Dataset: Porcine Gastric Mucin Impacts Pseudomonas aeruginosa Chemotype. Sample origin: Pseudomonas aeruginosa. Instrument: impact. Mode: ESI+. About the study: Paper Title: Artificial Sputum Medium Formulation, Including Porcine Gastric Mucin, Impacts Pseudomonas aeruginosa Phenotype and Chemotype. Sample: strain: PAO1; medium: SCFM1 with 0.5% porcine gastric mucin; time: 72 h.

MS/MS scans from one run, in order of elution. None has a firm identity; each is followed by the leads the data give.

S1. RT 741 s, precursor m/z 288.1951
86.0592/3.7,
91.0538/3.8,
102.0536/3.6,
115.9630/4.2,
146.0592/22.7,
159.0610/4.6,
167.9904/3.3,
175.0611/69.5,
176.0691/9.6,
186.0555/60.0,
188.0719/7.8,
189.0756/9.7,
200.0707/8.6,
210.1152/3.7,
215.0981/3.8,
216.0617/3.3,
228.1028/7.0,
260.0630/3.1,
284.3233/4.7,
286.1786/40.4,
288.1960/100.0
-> The ion is C18H26NO2+.

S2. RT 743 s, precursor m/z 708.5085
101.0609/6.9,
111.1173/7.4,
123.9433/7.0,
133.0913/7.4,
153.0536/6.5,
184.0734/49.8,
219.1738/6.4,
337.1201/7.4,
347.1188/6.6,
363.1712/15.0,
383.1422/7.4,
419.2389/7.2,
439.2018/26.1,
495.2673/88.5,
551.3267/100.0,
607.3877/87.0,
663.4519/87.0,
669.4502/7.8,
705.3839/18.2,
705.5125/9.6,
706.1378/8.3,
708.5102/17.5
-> Neutral losses: C2H7N to 663.4519. Low-mass fragments fit 111.1173 C8H15+.

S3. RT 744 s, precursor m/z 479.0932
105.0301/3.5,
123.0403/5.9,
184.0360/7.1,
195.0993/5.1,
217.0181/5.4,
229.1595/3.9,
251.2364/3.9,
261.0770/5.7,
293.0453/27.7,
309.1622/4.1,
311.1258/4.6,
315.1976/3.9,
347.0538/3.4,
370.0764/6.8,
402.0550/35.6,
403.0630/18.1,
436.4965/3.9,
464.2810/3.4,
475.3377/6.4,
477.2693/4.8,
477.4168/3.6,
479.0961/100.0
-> Likely formula C30H23S3 ([M]+, ion C30H23S3+). Class: Thioethers. A better scan would help confirm this.
Candidates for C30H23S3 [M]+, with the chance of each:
  phenyl-bis(4-phenylsulfanylphenyl)sulfanium, c1ccc(Sc2ccc([S+](c3ccccc3)c3ccc(Sc4ccccc4)cc3)cc2)cc1: 0.37
  c1ccc(Sc2ccc(Sc3ccc([S+](c4ccccc4)c4ccccc4)cc3)cc2)cc1: 0.07
  not listed: 0.56
Assigned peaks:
  184.0360 C9H12S2+•
  293.0453 C18H13S2+ (loss of C12H10S)
  402.0550 C24H18S3+•
  403.0630 C24H19S3+ (loss of C6H4)
  479.0961 precursor

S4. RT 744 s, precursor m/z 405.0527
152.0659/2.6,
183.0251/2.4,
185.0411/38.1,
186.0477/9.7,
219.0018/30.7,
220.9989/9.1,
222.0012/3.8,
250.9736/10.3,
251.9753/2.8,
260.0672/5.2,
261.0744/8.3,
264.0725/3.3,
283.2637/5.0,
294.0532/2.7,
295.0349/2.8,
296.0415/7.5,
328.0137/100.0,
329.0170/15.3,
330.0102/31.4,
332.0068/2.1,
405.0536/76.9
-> Likely formula C24H18ClS2 ([M]+, ion C24H18ClS2+).
Candidates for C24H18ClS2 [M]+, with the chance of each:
  Clc1ccc(Sc2ccc([S+](c3ccccc3)c3ccccc3)cc2)cc1 (in silico): 0.18
  (4-chlorophenyl)-phenyl-(4-phenylsulfanylphenyl)sulfanium, Clc1ccc([S+](c2ccccc2)c2ccc(Sc3ccccc3)cc2)cc1: 0.08
  not listed: 0.74
Assigned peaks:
  185.0411 C12H9S+
  219.0018 C12H8ClS+ (loss of C12H10S)
  250.9736 C12H8ClS2+ (loss of C12H10)
  328.0137 C18H13ClS2+•
  405.0536 precursor

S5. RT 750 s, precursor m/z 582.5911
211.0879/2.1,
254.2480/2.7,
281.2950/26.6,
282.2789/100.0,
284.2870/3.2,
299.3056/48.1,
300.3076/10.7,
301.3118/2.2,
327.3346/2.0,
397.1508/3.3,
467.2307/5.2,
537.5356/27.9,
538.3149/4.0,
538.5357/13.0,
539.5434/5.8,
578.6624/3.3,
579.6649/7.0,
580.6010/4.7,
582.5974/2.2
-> Likely formula C36H72N2O2 ([M+NH4]+, ion C36H76N3O2+).
Candidates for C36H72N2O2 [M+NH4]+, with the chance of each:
  N-[2-(hexadecanoylamino)ethyl]octadecanamide, CCCCCCCCCCCCCCCCCC(=O)NCCNC(=O)CCCCCCCCCCCCCCC: 0.56
  not listed: 0.44
Assigned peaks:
  281.2950 C18H37N2+
  282.2789 C18H36NO+
  299.3056 C18H39N2O+
  537.5356 C34H69N2O2+ (loss of C2H7N)
  582.5974 precursor

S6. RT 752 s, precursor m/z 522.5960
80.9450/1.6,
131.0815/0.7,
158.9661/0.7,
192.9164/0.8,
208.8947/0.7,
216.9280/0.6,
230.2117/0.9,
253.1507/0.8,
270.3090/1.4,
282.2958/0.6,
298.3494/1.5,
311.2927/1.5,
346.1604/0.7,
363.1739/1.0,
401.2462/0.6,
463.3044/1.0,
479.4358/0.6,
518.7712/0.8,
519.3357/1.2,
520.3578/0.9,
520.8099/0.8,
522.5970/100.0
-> Ion formula probably C36H76N+.

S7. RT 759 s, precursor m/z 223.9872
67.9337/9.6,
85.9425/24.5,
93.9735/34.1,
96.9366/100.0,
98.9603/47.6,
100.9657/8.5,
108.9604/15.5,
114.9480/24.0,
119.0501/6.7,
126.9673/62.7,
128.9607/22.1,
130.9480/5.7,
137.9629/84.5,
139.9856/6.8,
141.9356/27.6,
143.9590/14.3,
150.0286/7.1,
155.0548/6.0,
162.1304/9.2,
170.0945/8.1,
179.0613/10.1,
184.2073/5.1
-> Likely inorganic or metal-containing ion.

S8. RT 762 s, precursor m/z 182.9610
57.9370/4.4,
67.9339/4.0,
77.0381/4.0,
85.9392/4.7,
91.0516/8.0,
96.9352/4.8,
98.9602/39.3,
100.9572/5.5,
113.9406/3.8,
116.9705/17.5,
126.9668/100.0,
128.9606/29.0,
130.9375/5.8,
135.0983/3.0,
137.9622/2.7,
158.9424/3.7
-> Likely inorganic or metal-containing ion.

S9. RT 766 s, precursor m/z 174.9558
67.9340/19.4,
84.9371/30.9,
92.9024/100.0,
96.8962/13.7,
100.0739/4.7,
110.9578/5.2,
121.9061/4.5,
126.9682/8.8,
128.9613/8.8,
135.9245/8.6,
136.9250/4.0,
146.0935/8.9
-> Likely inorganic or metal-containing ion. A better scan would help confirm this.

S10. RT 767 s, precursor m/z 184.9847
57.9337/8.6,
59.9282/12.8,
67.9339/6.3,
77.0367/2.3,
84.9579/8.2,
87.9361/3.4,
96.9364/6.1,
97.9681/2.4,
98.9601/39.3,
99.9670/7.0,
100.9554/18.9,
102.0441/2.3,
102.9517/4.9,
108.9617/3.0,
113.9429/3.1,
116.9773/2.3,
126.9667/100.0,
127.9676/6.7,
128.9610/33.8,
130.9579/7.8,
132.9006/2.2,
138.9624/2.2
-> Likely inorganic or metal-containing ion.

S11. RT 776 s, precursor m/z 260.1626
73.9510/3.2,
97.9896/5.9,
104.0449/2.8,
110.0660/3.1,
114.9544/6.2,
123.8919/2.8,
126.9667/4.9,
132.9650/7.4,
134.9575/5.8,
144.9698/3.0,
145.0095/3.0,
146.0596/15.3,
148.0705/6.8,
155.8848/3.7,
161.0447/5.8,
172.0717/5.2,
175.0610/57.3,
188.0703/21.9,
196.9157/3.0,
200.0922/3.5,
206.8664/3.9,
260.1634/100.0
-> Likely formula C16H21NO2 ([M+H]+, ion C16H22NO2+).
Candidates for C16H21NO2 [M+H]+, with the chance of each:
  2-heptyl-3-hydroxy-4(1H)-Quinolone, CCCCCCCc1nc2ccccc2c(O)c1O: 0.16
  3-hexyl-5-methoxy-2H-isoquinolin-1-one, CCCCCCc1cc2c(OC)cccc2c(=O)[nH]1: 0.04
  not listed: 0.80
Assigned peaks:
  146.0596 C9H8NO+ (loss of C7H14O)
  175.0610 C10H9NO2+•
  188.0703 C11H10NO2+ (loss of C5H12)
  260.1634 precursor

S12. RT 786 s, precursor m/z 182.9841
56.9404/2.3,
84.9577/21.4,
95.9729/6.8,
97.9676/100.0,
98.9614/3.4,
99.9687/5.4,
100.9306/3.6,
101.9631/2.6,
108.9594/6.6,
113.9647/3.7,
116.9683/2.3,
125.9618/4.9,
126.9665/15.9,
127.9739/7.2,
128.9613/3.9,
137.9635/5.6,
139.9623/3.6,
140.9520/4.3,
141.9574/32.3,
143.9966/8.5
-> Likely inorganic or metal-containing ion.

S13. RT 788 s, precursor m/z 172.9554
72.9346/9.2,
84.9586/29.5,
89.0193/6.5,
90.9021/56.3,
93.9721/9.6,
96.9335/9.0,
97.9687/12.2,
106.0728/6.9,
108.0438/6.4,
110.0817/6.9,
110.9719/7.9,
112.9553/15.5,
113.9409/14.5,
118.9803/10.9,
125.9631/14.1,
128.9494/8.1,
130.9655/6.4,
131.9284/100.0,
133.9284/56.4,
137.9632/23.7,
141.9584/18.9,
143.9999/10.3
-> Likely inorganic or metal-containing ion.

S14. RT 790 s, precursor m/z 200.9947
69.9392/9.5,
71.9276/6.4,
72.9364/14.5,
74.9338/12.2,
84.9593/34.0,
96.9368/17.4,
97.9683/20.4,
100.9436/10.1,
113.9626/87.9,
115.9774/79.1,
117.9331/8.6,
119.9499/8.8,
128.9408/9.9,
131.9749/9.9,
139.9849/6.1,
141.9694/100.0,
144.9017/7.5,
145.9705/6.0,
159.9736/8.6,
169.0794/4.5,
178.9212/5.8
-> Likely inorganic or metal-containing ion.

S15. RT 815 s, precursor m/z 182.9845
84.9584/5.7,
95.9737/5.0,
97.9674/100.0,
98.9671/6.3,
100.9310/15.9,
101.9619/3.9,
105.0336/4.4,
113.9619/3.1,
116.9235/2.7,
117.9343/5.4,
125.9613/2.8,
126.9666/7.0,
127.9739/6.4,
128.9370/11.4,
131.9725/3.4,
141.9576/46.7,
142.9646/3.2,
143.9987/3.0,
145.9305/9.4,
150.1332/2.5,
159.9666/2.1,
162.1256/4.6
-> Likely inorganic or metal-containing ion.
